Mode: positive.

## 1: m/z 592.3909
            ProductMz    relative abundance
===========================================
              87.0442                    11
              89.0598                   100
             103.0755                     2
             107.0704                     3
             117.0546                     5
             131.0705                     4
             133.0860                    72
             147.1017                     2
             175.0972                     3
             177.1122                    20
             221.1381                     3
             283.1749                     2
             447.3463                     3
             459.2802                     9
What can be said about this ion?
Tentatively OCCOCCOCCOCCOCCOCCCCOCCOCCOCCOCCOCCOCCO or a related isomer (C26H54O13, [M+NH4]+). Class: Organooxygen compounds. RT = 5.1 min.
Annotated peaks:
87.0442: C4H7O2+
89.0598: C4H9O2+
117.0546: C5H9O3+
133.0860: C6H13O3+
177.1122: C8H17O4+
459.2802: C20H43O11+
Chance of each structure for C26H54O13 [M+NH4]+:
CCOCCOCCOCCOCCOCCOCCOCCOCCOCCOCCOCCOCCO: 30%
OCCOCCOCCOCCOCCOCCCCOCCOCCOCCOCCOCCOCCO: 5%
none of these: 65%

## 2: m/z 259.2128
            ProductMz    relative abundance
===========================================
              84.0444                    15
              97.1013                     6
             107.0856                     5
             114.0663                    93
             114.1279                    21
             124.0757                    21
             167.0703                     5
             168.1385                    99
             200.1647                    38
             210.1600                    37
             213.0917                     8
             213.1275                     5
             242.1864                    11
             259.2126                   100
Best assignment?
Likely formula C12H26N4O2 ([M+H]+, ion C12H27N4O2+). Class: Carboxylic acids and derivatives. This scan alone may not settle the call. RT = 5.1 min.
Annotated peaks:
84.0444: C4H6NO+
97.1013: C7H13+
107.0856: C8H11+
114.0663: C4H8N3O+
114.1279: C7H16N+
124.0757: C7H10NO+
168.1385: C10H18NO+
200.1647: C11H22NO2+
210.1600: C11H20N3O+
242.1864: C12H24N3O2+
259.2126: C12H27N4O2+ precursor

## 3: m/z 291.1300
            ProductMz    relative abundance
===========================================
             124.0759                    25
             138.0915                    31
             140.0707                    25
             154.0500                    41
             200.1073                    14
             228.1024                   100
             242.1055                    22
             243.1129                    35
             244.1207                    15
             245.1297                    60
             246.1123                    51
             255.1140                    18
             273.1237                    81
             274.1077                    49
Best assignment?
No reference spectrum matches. No formula scored well. Small ions: 154.0500 C7H8NO3+, 140.0707 C7H10NO2+, 138.0915 C8H12NO+, 124.0759 C7H10NO+. RT = 5.1 min

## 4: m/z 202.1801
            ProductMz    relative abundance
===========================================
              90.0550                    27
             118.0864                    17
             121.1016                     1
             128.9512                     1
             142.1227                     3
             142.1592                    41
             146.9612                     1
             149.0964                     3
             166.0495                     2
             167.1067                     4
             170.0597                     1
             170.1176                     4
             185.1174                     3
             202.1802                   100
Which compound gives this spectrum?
Tentatively CCCCCC(CC)NC(C)C(=O)O or a related isomer (C11H23NO2, [M+H]+). RT = 5.1 min.
Annotated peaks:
90.0550: C3H8NO2+
118.0864: C5H12NO2+
142.1227: C8H16NO+
142.1592: C9H20N+
202.1802: C11H24NO2+ precursor
Chance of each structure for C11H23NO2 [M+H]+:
CCCCCC(CC)NC(C)C(=O)O: 31%
3-methyl-2-(3-methylpentan-2-ylamino)butanoic acid, CCC(C)C(C)NC(C(=O)O)C(C)C: 5%
none of these: 64%

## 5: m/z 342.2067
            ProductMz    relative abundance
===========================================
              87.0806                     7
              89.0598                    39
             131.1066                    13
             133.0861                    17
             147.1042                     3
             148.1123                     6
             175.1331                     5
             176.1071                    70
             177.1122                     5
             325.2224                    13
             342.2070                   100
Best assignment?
Tentative composition C21H28NO3+. RT = 5.1 min.
Annotated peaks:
87.0806: C5H11O+
131.1066: C7H15O2+
148.1123: C10H14N+
175.1331: C9H19O3+
176.1071: C11H14NO+
342.2070: C21H28NO3+ precursor

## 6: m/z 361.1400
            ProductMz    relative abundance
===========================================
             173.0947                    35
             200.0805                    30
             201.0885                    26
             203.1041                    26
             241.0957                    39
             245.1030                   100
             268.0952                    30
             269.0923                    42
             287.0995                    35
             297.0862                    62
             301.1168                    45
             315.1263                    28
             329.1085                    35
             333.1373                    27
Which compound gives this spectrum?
Tentative composition C18H21N2O6+. RT = 5.2 min

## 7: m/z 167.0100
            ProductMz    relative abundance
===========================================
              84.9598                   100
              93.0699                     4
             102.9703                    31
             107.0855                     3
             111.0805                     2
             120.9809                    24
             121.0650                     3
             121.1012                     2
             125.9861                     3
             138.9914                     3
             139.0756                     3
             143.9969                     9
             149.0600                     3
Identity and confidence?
Probably not a sample metabolite as such: calcium adduct ion, CaC3H8N2O2Na+. RT = 5.2 min

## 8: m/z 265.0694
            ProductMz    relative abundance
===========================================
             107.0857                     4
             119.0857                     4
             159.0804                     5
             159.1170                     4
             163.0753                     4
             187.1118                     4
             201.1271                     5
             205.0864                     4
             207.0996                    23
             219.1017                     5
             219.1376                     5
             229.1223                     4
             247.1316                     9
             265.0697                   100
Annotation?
Tentative composition C12H10N4NaO2+. This ion alone may not settle the call. RT = 5.2 min

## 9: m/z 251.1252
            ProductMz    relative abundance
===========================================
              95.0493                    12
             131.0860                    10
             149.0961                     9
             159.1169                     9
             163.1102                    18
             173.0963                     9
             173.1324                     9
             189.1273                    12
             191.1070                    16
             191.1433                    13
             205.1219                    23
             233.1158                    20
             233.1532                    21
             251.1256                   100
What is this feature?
Likely formula C12H20O4 ([M+Na]+, ion C12H20NaO4+). RT = 5.2 min.
Annotated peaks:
95.0493: C6H7O+
131.0860: C10H11+
149.0961: C10H13O+
159.1169: C12H15+
163.1102: C9H16NaO+
173.0963: C12H13O+
191.1070: C12H15O2+
233.1158: C12H18NaO3+
251.1256: C12H20NaO4+ precursor

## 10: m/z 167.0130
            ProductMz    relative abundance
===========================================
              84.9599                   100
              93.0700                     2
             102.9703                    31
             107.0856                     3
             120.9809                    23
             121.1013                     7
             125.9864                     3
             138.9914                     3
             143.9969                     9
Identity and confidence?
Reads as inorganic or metal-containing ion. RT = 5.3 min

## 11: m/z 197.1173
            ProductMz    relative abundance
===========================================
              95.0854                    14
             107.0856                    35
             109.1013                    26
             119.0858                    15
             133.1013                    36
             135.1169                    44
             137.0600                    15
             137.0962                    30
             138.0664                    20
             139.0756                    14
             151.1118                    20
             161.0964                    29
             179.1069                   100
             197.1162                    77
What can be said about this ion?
Tentatively Loliolide, CC1(C)CC(O)CC2(C)OC(=O)C=C12 (C11H16O3, [M+H]+). Class: Benzofurans. RT = 5.3 min.
Annotated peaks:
95.0854: C7H11+
107.0856: C8H11+
109.1013: C8H13+
119.0858: C9H11+
133.1013: C10H13+
135.1169: C10H15+
137.0600: C8H9O2+
137.0962: C9H13O+
139.0756: C8H11O2+
151.1118: C10H15O+
161.0964: C11H13O+
179.1069: C11H15O2+
197.1162: C11H17O3+ precursor
Chance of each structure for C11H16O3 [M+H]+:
Loliolide, CC1(C)CC(O)CC2(C)OC(=O)C=C12: 65%
none of these: 35%

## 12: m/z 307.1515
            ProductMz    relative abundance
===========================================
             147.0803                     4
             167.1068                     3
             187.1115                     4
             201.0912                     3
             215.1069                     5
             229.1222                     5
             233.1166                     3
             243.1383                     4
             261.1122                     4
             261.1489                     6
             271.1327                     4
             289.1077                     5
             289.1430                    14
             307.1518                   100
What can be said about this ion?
Tentative composition C15H24NaO5+. RT = 5.3 min.
Annotated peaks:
147.0803: C10H11O+
167.1068: C10H15O2+
187.1115: C13H15O+
201.0912: C13H13O2+
215.1069: C14H15O2+
229.1222: C15H17O2+
233.1166: C14H17O3+
307.1518: C15H24NaO5+ precursor

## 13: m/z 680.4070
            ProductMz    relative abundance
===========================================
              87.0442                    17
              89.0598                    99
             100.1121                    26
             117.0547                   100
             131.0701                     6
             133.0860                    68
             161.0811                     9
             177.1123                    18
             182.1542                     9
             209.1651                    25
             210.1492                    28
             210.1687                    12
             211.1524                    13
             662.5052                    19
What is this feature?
Tentative composition C29H62NO16+. RT = 5.4 min.
Annotated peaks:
87.0442: C4H7O2+
89.0598: C4H9O2+
117.0547: C5H9O3+
131.0701: C6H11O3+
133.0860: C6H13O3+
161.0811: C7H13O4+
177.1123: C8H17O4+
182.1542: C11H20NO+
210.1492: C12H20NO2+

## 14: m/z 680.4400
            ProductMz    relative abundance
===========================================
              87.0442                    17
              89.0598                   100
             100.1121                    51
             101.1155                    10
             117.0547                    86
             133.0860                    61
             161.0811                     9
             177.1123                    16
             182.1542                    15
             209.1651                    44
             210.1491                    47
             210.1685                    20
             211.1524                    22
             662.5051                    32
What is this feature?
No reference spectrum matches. No formula scored well. Small ions: 161.0811 C7H13O4+, 133.0860 C6H13O3+, 117.0547 C5H9O3+, 100.1121 C6H14N+, 89.0598 C4H9O2+, 87.0442 C4H7O2+. Possible markers: 133.0860 (polyethylene glycol unit), 89.0598 (polyethylene glycol unit). RT = 5.4 min

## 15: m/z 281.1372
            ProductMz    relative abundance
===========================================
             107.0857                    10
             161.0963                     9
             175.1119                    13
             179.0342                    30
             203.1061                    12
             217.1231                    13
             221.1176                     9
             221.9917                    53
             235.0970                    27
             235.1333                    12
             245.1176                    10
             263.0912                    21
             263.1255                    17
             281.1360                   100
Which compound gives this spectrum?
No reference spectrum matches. No formula scored well. Small ions: 107.0857 C8H11+. RT = 5.4 min

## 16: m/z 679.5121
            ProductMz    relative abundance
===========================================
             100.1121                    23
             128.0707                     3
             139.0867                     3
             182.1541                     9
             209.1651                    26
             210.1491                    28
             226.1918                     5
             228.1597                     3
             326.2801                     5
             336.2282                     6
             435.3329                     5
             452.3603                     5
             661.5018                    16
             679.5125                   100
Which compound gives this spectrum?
Tentatively O=C1CCCCC(=O)NCCCCCCNC(=O)CCCCC(=O)NCCCCCCNC(=O)CCCCC(=O)NCCCCCCN1 or a related isomer (C36H66N6O6, [M+H]+). Class: Lactams. RT = 5.4 min.
Annotated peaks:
100.1121: C6H14N+
128.0707: C6H10NO2+
139.0867: C7H11N2O+
182.1541: C11H20NO+
209.1651: C12H21N2O+
210.1491: C12H20NO2+
226.1918: C12H24N3O+
228.1597: C12H22NO3+
326.2801: C18H36N3O2+
336.2282: C18H30N3O3+
435.3329: C24H43N4O3+
452.3603: C24H46N5O3+
661.5018: C36H65N6O5+
679.5125: C36H67N6O6+ precursor
Chance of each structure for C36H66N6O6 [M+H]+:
O=C1CCCCC(=O)NCCCCCCNC(=O)CCCCC(=O)NCCCCCCNC(=O)CCCCC(=O)NCCCCCCN1: 35%
none of these: 65%

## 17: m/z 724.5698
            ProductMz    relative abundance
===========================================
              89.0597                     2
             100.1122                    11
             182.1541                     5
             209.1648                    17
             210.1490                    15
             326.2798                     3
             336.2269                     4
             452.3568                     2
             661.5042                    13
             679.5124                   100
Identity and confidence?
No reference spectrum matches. No formula scored well. Losses from the precursor: C2H7N to 679.5124. Small ions: 100.1122 C6H14N+. RT = 5.4 min

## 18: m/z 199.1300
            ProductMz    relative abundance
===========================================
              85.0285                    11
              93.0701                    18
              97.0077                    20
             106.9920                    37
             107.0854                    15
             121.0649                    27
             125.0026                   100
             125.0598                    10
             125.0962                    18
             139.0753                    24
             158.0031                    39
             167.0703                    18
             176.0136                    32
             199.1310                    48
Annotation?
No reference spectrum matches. No formula scored well. Small ions: 125.0962 C8H13O+, 125.0598 C7H9O2+. RT = 5.4 min

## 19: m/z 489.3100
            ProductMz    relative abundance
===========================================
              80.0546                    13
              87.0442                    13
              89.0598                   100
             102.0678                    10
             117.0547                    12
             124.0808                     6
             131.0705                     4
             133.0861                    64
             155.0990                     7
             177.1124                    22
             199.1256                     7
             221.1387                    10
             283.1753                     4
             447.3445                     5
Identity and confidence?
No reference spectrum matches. No formula scored well. Small ions: 133.0861 C6H13O3+, 117.0547 C5H9O3+, 89.0598 C4H9O2+, 87.0442 C4H7O2+. Possible markers: 133.0861 (polyethylene glycol unit), 89.0598 (polyethylene glycol unit). RT = 5.5 min

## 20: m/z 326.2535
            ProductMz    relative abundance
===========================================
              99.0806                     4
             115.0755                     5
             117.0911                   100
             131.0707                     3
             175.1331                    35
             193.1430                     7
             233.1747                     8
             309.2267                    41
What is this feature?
Tentatively PPG (5), CC(O)COC(C)COC(C)COC(C)COC(C)CO or a related isomer (C15H32O6, [M+NH4]+). Class: Organooxygen compounds. RT = 5.5 min.
Annotated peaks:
115.0755: C6H11O2+
117.0911: C6H13O2+
175.1331: C9H19O3+
193.1430: C9H21O4+
233.1747: C12H25O4+
309.2267: C15H33O6+
Chance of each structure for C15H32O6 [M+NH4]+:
PPG (5), CC(O)COC(C)COC(C)COC(C)COC(C)CO: 33%
OCCCOCCCOCCCOCCCOCCCO: 22%
CC(O)COCC(C)OCC(C)OCC(C)OCC(C)O (in silico): 6%
CC(O)COC(C)COCC(C)OCC(C)OCC(C)O: 4%
CC(O)COCC(C)OC(C)COCC(C)OC(C)CO: 3%
none of these: 32%

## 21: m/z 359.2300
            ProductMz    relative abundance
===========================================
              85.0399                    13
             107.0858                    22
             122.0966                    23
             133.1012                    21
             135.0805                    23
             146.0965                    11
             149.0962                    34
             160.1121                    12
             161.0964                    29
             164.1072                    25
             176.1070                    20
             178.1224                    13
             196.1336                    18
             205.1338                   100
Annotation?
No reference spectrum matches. Candidate ion formulas, none certain: C16H31N4O5+ (score 0.56, explains 88%); C19H32N2NaO3+ (score 0.08, explains 100%). If right, neutral C16H30N4O5, [M+H]+. Assuming C16H31N4O5+: peaks explained: 196.1336 C11H18NO2+, 178.1224 C11H16NO+, 176.1070 C11H14NO+, 164.1072 C10H14NO+, 161.0964 C11H13O+, 160.1121 C11H14N+, 149.0962 C10H13O+, 146.0965 C10H12N+, 135.0805 C9H11O+, 133.1012 C10H13+, 122.0966 C8H12N+, 107.0858 C8H11+, 85.0399 C3H5N2O+. RT = 5.5 min

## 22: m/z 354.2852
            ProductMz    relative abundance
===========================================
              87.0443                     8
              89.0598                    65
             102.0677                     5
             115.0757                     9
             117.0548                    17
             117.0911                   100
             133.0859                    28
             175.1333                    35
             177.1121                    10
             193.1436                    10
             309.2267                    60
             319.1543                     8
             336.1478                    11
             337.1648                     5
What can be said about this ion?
Tentative composition C17H40NO6+. RT = 5.5 min.
Annotated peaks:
87.0443: C4H7O2+
89.0598: C4H9O2+
115.0757: C6H11O2+
117.0548: C5H9O3+
117.0911: C6H13O2+
133.0859: C6H13O3+
175.1333: C9H19O3+
177.1121: C8H17O4+
193.1436: C9H21O4+
309.2267: C15H33O6+

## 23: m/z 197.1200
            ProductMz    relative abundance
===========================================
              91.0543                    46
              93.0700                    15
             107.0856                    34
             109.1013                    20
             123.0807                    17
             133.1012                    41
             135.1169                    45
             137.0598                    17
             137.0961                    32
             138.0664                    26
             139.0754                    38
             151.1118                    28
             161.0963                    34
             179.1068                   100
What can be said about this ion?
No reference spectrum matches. No formula scored well. RT = 5.5 min

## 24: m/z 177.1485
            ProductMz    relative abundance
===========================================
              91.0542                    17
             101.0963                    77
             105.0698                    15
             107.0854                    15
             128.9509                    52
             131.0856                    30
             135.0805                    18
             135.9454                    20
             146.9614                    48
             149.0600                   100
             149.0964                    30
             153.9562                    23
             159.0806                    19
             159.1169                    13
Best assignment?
Tentative composition C9H21O3+. This scan alone may not settle the call. Some main peaks are unassigned, so the spectrum may be mixed. RT = 5.5 min

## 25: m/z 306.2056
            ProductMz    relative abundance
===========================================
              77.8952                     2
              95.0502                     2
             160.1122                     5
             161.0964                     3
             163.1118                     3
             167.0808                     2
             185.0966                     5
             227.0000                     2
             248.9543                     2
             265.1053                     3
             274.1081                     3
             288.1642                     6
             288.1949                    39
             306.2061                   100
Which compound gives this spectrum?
Likely formula C18H27NO3 ([M+H]+, ion C18H28NO3+). RT = 5.6 min.
Annotated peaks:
95.0502: C6H7O+
160.1122: C11H14N+
161.0964: C11H13O+
163.1118: C11H15O+
288.1949: C18H26NO2+
306.2061: C18H28NO3+ precursor
Chance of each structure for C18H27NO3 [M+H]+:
Preubetain E, CN1C(CCCCCC(=O)O)CC(O)C1Cc1ccccc1: 10%
CCCCCC(O)C=CCNC(Cc1ccccc1)C(=O)O: 3%
CC(CCC(=O)O)C1CCC2C3CCC(=O)NC3=CCC12C: 3%
none of these: 84%

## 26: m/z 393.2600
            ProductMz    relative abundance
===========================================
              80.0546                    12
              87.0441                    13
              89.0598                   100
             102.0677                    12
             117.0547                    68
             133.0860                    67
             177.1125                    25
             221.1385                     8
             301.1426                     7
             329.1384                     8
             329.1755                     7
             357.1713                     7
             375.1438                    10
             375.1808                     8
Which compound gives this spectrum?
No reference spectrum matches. Candidate ion formulas, none certain: C18H37N2O7+ (score 0.15, explains 59%). Small ions: 133.0860 C6H13O3+, 117.0547 C5H9O3+, 89.0598 C4H9O2+, 87.0441 C4H7O2+. Possible markers: 133.0860 (polyethylene glycol unit), 89.0598 (polyethylene glycol unit). RT = 5.6 min

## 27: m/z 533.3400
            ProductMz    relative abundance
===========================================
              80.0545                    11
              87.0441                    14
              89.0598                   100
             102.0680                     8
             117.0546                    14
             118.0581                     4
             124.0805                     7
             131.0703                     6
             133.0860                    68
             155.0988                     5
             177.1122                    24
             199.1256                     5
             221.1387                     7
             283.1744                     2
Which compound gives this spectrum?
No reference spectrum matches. No formula scored well. Small ions: 133.0860 C6H13O3+, 131.0703 C6H11O3+, 117.0546 C5H9O3+, 89.0598 C4H9O2+, 87.0441 C4H7O2+. Possible markers: 133.0860 (polyethylene glycol unit), 89.0598 (polyethylene glycol unit). RT = 5.6 min

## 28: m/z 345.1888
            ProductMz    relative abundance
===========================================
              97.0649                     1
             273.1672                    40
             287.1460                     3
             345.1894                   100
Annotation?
Likely formula C15H30O7 ([M+Na]+, ion C15H30NaO7+). This ion alone may not settle the call. RT = 5.7 min.
Annotated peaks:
273.1672: C12H26NaO5+
287.1460: C12H24NaO6+
345.1894: C15H30NaO7+ precursor

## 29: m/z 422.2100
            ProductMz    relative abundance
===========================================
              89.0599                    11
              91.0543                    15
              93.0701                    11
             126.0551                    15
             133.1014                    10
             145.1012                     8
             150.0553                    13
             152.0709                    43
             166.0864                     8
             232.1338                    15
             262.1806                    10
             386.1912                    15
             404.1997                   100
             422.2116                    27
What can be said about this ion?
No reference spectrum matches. Candidate ion formulas, none certain: C29H28NO2+ (score 0.64, explains 92%); C23H33ClNO4+ (score 0.09, explains 95%); C21H32N3O4S+ (score 0.08, explains 96%). Assuming C29H28NO2+: fragments: 404.1997 C29H26NO+, 386.1912 C29H24N+, 232.1338 C14H18NO2+, 166.0864 C9H12NO2+, 152.0709 C8H10NO2+, 150.0553 C8H8NO2+, 145.1012 C11H13+, 133.1014 C10H13+, 126.0551 C6H8NO2+, 93.0701 C7H9+, 91.0543 C7H7+. Losses from the precursor: H2O to 404.1997. RT = 5.7 min

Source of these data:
Organism: Pseudo-nitzschia delicatissima
MS platform: Q-Exactive
Material: culture dissolved organic matter
Extract: filtered (DOM)
Data set: Pseudonitzschia Metabolomes
